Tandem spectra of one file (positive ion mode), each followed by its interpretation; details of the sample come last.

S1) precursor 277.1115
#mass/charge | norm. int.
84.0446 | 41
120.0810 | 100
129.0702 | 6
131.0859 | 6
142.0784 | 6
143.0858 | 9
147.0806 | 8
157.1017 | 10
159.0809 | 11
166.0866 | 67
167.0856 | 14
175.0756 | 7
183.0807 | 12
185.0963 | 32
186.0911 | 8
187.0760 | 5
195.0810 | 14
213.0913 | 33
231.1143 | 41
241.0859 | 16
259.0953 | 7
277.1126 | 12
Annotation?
By mass alone: 157.1017 C12H13+, 143.0858 C11H11+, 131.0859 C10H11+, 129.0702 C10H9+, 120.0810 C8H10N+, 84.0446 C4H6NO+. Often a marker: 120.0810 (phenylalanine immonium), 84.0446 (glutamate or glutamine fragment); isomers are possible. Tentative formulas, best first: C15H18ClN2O+ 0.13. Elutes at 272 s.

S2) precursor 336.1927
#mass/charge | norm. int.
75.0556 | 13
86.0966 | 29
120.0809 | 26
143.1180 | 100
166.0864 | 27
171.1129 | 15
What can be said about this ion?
Tentatively Gly-Leu-Phe, CC(C)CC(NC(=O)CN)C(=O)NC(Cc1ccccc1)C(=O)O or a related isomer (C17H25N3O4, [M+H]+). Estimated probability 0.52. Elutes at 262 s.
Assigned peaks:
m/z 75.0556 C2H7N2O+
m/z 86.0966 C5H12N+
m/z 120.0809 C8H10N+
m/z 143.1180 C7H15N2O+
m/z 166.0864 C9H12NO2+
m/z 171.1129 C8H15N2O2+
Chance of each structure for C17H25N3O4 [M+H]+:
0.22 Gly-Ile-Phe, CCC(C)C(NC(=O)CN)C(=O)NC(Cc1ccccc1)C(=O)O
0.19 Gly-Leu-Phe, CC(C)CC(NC(=O)CN)C(=O)NC(Cc1ccccc1)C(=O)O
0.59 other

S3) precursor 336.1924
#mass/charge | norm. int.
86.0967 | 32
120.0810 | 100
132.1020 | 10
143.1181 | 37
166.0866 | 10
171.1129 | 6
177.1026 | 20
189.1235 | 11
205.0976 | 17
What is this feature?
Tentatively Gly-Leu-Phe, CC(C)CC(NC(=O)CN)C(=O)NC(Cc1ccccc1)C(=O)O or a related isomer (C17H25N3O4, [M+H]+). Estimated probability 0.52. Elutes at 274 s.
Assigned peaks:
m/z 86.0967 C5H12N+
m/z 120.0810 C8H10N+
m/z 132.1020 C6H14NO2+
m/z 143.1181 C7H15N2O+
m/z 166.0866 C9H12NO2+
m/z 171.1129 C8H15N2O2+
m/z 177.1026 C10H13N2O+
m/z 189.1235 C8H17N2O3+
m/z 205.0976 C11H13N2O2+
Chance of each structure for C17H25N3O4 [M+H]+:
0.29 Gly-Leu-Phe, CC(C)CC(NC(=O)CN)C(=O)NC(Cc1ccccc1)C(=O)O
0.05 Gly-Phe-Leu, CC(C)CC(NC(=O)C(Cc1ccccc1)NC(=O)CN)C(=O)O
0.05 Gly-Phe-Ile, CCC(C)C(NC(=O)C(Cc1ccccc1)NC(=O)CN)C(=O)O
0.05 Gly-Ile-Phe, CCC(C)C(NC(=O)CN)C(=O)NC(Cc1ccccc1)C(=O)O
0.56 other

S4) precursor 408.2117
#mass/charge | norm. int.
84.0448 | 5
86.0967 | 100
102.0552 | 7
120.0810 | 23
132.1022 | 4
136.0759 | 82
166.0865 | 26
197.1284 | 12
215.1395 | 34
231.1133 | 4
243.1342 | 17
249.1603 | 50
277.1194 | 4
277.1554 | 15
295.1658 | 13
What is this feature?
Likely formula C20H29N3O6 ([M+H]+, ion C20H30N3O6+). Estimated probability 0.99. Elutes at 274 s.
Assigned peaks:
m/z 84.0448 C4H6NO+
m/z 86.0967 C5H12N+
m/z 102.0552 C4H8NO2+
m/z 120.0810 C8H10N+
m/z 132.1022 C6H14NO2+
m/z 136.0759 C8H10NO+
m/z 166.0865 C9H12NO2+
m/z 197.1284 C10H17N2O2+
m/z 215.1395 C10H19N2O3+
m/z 231.1133 C13H15N2O2+
m/z 243.1342 C11H19N2O4+
m/z 249.1603 C14H21N2O2+
m/z 277.1194 C14H17N2O4+
m/z 277.1554 C15H21N2O3+
m/z 295.1658 C15H23N2O4+
Chance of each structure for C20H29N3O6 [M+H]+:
0.08 Glu-Leu-Phe, CC(C)CC(NC(=O)C(N)CCC(=O)O)C(=O)NC(Cc1ccccc1)C(=O)O
0.03 Glu-Ile-Phe, CCC(C)C(NC(=O)C(N)CCC(=O)O)C(=O)NC(Cc1ccccc1)C(=O)O
0.89 other

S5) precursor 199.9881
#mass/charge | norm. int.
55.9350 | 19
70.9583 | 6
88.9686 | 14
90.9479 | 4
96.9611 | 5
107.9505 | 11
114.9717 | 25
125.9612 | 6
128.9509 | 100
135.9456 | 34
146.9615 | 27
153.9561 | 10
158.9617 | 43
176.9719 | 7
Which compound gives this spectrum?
Likely inorganic or metal-containing ion. Estimated probability 0.80. Elutes at 277 s.

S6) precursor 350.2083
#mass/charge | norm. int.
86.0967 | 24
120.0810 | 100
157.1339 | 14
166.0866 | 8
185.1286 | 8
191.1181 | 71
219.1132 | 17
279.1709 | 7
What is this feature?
Tentatively Ala-Phe-Ile, CCC(C)C(NC(=O)C(Cc1ccccc1)NC(=O)C(C)N)C(=O)O or a related isomer (C18H27N3O4, [M+H]+). Estimated probability 0.52. Elutes at 267 s.
Assigned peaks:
m/z 86.0967 C5H12N+
m/z 120.0810 C8H10N+
m/z 157.1339 C8H17N2O+
m/z 166.0866 C9H12NO2+
m/z 185.1286 C9H17N2O2+
m/z 191.1181 C11H15N2O+
m/z 219.1132 C12H15N2O2+
m/z 279.1709 C15H23N2O3+
Chance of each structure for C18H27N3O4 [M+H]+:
0.16 Ala-Phe-Leu, CC(C)CC(NC(=O)C(Cc1ccccc1)NC(=O)C(C)N)C(=O)O
0.12 Ala-Phe-Ile, CCC(C)C(NC(=O)C(Cc1ccccc1)NC(=O)C(C)N)C(=O)O
0.72 other

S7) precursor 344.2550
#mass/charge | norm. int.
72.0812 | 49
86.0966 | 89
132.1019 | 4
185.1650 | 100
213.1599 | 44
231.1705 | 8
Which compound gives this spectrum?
Tentatively Val-Leu-Ile, CCC(C)C(NC(=O)C(CC(C)C)NC(=O)C(N)C(C)C)C(=O)O or a related isomer (C17H33N3O4, [M+H]+). Estimated probability 0.52. Elutes at 264 s.
Assigned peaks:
m/z 72.0812 C4H10N+
m/z 86.0966 C5H12N+
m/z 132.1019 C6H14NO2+
m/z 185.1650 C10H21N2O+
m/z 213.1599 C11H21N2O2+
m/z 231.1705 C11H23N2O3+
Chance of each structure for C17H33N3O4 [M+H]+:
0.06 Val-Ile-Ile, CCC(C)C(NC(=O)C(NC(=O)C(N)C(C)C)C(C)CC)C(=O)O
0.04 Val-Ile-Leu, CCC(C)C(NC(=O)C(N)C(C)C)C(=O)NC(CC(C)C)C(=O)O
0.03 Val-Leu-Ile, CCC(C)C(NC(=O)C(CC(C)C)NC(=O)C(N)C(C)C)C(=O)O
0.87 other

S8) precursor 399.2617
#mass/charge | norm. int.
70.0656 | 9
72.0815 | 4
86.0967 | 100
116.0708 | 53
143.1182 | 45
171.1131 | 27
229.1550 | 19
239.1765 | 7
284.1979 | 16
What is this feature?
Tentatively Ile-Gly-Leu-Pro, CCC(C)C(N)C(=O)NCC(=O)NC(CC(C)C)C(=O)N1CCCC1C(=O)O or a related isomer (C19H34N4O5, [M+H]+). Estimated probability 0.52. Elutes at 277 s.
Assigned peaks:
m/z 70.0656 C4H8N+
m/z 72.0815 C4H10N+
m/z 86.0967 C5H12N+
m/z 116.0708 C5H10NO2+
m/z 143.1182 C7H15N2O+
m/z 171.1131 C8H15N2O2+
m/z 229.1550 C11H21N2O3+
m/z 239.1765 C13H23N2O2+
m/z 284.1979 C14H26N3O3+

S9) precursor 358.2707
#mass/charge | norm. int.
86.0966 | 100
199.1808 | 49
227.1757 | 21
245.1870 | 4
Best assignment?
Likely formula C18H35N3O4 ([M+H]+, ion C18H36N3O4+). Estimated probability 0.99. Elutes at 275 s.
Assigned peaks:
m/z 86.0966 C5H12N+
m/z 199.1808 C11H23N2O+
m/z 227.1757 C12H23N2O2+
m/z 245.1870 C12H25N2O3+
Chance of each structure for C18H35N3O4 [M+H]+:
0.15 Leu-leu-leu, CC(C)CC(N)C(=O)NC(CC(C)C)C(=O)NC(CC(C)C)C(=O)O
0.04 Ile-Ile-Ile, CCC(C)C(N)C(=O)NC(C(=O)NC(C(=O)O)C(C)CC)C(C)CC
0.81 other

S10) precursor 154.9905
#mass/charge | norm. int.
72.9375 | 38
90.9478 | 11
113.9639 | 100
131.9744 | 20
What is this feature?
Likely inorganic or metal-containing ion. Estimated probability 0.80. Elutes at 276 s.

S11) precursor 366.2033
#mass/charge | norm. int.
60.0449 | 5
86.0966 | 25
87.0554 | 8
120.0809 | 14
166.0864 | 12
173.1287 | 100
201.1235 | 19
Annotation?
Tentatively Ser-Leu-Phe, CC(C)CC(NC(=O)C(N)CO)C(=O)NC(Cc1ccccc1)C(=O)O or a related isomer (C18H27N3O5, [M+H]+). Estimated probability 0.53. Elutes at 273 s.
Assigned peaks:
m/z 60.0449 C2H6NO+
m/z 86.0966 C5H12N+
m/z 87.0554 C3H7N2O+
m/z 120.0809 C8H10N+
m/z 166.0864 C9H12NO2+
m/z 173.1287 C8H17N2O2+
m/z 201.1235 C9H17N2O3+
Chance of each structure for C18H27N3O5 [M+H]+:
0.26 Ser-Leu-Phe, CC(C)CC(NC(=O)C(N)CO)C(=O)NC(Cc1ccccc1)C(=O)O
0.07 Ser-Ile-Phe, CCC(C)C(NC(=O)C(N)CO)C(=O)NC(Cc1ccccc1)C(=O)O
0.67 other

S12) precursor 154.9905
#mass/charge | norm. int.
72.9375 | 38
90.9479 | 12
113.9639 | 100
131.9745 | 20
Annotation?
Likely inorganic or metal-containing ion. Estimated probability 0.80. Elutes at 265 s.

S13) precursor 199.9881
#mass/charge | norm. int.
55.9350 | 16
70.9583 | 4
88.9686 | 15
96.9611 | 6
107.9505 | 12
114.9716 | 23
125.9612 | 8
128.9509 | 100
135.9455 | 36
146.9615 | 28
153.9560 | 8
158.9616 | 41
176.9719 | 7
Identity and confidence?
Likely inorganic or metal-containing ion. Estimated probability 0.80. Elutes at 270 s.

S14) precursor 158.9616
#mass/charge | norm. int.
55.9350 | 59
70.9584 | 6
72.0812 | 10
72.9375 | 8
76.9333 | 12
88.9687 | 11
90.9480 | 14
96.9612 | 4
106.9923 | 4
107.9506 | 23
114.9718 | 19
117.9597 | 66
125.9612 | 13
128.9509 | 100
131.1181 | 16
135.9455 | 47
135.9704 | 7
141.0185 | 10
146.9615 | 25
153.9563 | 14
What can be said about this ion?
Likely inorganic or metal-containing ion. Estimated probability 0.80. Elutes at 278 s.

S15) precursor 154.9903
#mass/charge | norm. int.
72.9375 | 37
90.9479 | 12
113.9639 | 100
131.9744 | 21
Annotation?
Likely inorganic or metal-containing ion. Estimated probability 0.80. Elutes at 271 s.

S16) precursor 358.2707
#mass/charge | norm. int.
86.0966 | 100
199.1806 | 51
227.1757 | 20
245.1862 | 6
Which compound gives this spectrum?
Likely formula C18H35N3O4 ([M+H]+, ion C18H36N3O4+). Estimated probability 0.99. Elutes at 270 s.
Assigned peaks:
m/z 86.0966 C5H12N+
m/z 199.1806 C11H23N2O+
m/z 227.1757 C12H23N2O2+
m/z 245.1862 C12H25N2O3+
Chance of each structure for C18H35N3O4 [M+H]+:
0.15 Leu-leu-leu, CC(C)CC(N)C(=O)NC(CC(C)C)C(=O)NC(CC(C)C)C(=O)O
0.04 Ile-Ile-Ile, CCC(C)C(N)C(=O)NC(C(=O)NC(C(=O)O)C(C)CC)C(C)CC
0.81 other

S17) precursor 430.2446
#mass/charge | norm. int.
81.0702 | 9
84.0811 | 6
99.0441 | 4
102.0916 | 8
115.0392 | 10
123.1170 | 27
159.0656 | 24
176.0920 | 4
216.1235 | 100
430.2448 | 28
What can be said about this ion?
Likely COC(=O)CCC(=O)OCCN1C(C)(C)CC(OC(=O)CCC(=O)OC)CC1(C)C (C21H35NO8, [M+H]+). Estimated probability 0.77. Elutes at 274 s.
Assigned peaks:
m/z 81.0702 C6H9+
m/z 84.0811 C5H10N+ tetrahydropyridinium (piperidine type)
m/z 99.0441 C5H7O2+
m/z 102.0916 C5H12NO+
m/z 115.0392 C5H7O3+ (*C(=O)CCC(=O)OC)
m/z 123.1170 C9H15+
m/z 159.0656 C7H11O4+ (*CCOC(=O)CCC(=O)OC)
m/z 176.0920 C7H14NO4+
m/z 216.1235 C10H18NO4+
m/z 430.2448 C21H36NO8+ (precursor)
Chance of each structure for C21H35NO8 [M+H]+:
0.77 COC(=O)CCC(=O)OCCN1C(C)(C)CC(OC(=O)CCC(=O)OC)CC1(C)C
0.23 other

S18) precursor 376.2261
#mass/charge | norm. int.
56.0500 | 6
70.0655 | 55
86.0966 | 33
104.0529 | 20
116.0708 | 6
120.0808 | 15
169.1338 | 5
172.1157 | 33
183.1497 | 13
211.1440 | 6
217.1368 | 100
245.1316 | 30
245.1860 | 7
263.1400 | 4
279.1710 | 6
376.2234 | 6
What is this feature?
By mass alone: 169.1338 C9H17N2O+, 120.0808 C8H10N+, 116.0708 C5H10NO2+, 86.0966 C5H12N+, 70.0655 C4H8N+, 56.0500 C3H6N+. Often a marker: 86.0966 (leucine or isoleucine immonium), 70.0655 (proline immonium); isomers are possible. Tentative formulas, best first: C17H34N3O4S+ 0.11. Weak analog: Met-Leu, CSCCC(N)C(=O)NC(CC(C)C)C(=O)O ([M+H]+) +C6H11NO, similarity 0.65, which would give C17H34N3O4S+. Elutes at 273 s.

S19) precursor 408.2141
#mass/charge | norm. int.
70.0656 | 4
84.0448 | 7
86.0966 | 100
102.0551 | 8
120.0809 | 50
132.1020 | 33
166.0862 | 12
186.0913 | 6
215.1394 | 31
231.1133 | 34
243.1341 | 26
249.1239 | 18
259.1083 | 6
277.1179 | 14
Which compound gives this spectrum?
Tentatively Glu-Ile-Phe, CCC(C)C(NC(=O)C(N)CCC(=O)O)C(=O)NC(Cc1ccccc1)C(=O)O or a related isomer (C20H29N3O6, [M+H]+). Estimated probability 0.52. Elutes at 266 s.
Assigned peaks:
m/z 70.0656 C4H8N+
m/z 84.0448 C4H6NO+
m/z 86.0966 C5H12N+
m/z 102.0551 C4H8NO2+
m/z 120.0809 C8H10N+
m/z 132.1020 C6H14NO2+
m/z 166.0862 C9H12NO2+
m/z 186.0913 C12H12NO+
m/z 215.1394 C10H19N2O3+
m/z 231.1133 C13H15N2O2+
m/z 243.1341 C11H19N2O4+
m/z 249.1239 C13H17N2O3+
m/z 259.1083 C14H15N2O3+
m/z 277.1179 C14H17N2O4+
Chance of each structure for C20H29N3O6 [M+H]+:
0.10 Glu-Phe-Ile, CCC(C)C(NC(=O)C(Cc1ccccc1)NC(=O)C(N)CCC(=O)O)C(=O)O
0.07 Glu-Ile-Phe, CCC(C)C(NC(=O)C(N)CCC(=O)O)C(=O)NC(Cc1ccccc1)C(=O)O
0.83 other

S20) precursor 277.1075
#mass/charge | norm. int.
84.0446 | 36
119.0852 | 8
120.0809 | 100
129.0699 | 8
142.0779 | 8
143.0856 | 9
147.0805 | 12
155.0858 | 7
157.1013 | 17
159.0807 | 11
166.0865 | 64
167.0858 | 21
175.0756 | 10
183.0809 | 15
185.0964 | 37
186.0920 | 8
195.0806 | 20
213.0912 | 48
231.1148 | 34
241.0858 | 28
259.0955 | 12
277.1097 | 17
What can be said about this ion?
Precursor loses 2 H2O to 241.0858, CH2O2 + H2O to 213.0912. By mass alone: 157.1013 C12H13+, 155.0858 C12H11+, 143.0856 C11H11+, 129.0699 C10H9+, 120.0809 C8H10N+, 119.0852 C9H11+, 84.0446 C4H6NO+. Often a marker: 120.0809 (phenylalanine immonium), 84.0446 (glutamate or glutamine fragment); isomers are possible. Elutes at 274 s.

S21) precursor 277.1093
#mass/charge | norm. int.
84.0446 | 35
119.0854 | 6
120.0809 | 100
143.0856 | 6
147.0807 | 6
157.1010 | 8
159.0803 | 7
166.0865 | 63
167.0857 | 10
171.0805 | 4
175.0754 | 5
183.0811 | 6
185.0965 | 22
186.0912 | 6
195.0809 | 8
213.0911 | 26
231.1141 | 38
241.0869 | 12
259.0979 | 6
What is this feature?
By mass alone: 157.1010 C12H13+, 143.0856 C11H11+, 120.0809 C8H10N+, 119.0854 C9H11+, 84.0446 C4H6NO+. Often a marker: 120.0809 (phenylalanine immonium), 84.0446 (glutamate or glutamine fragment); isomers are possible. Elutes at 269 s.

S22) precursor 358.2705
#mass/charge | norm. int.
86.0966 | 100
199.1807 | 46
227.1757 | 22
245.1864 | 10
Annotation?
Likely formula C18H35N3O4 ([M+H]+, ion C18H36N3O4+). Estimated probability 0.99. Elutes at 281 s.
Assigned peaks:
m/z 86.0966 C5H12N+
m/z 199.1807 C11H23N2O+
m/z 227.1757 C12H23N2O2+
m/z 245.1864 C12H25N2O3+
Chance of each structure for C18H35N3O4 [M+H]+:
0.15 Leu-leu-leu, CC(C)CC(N)C(=O)NC(CC(C)C)C(=O)NC(CC(C)C)C(=O)O
0.04 Ile-Ile-Ile, CCC(C)C(N)C(=O)NC(C(=O)NC(C(=O)O)C(C)CC)C(C)CC
0.81 other

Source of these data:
Mass spectrometer: Q Exactive
Study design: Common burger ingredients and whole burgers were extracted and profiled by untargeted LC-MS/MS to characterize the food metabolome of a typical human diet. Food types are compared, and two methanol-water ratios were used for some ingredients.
This injection: method: reverse phase C18, positive ESI, Q Exactive; extract: methanol-water 1:1; material: Lettuce
Project: Burger ingredients common human diet
Accession: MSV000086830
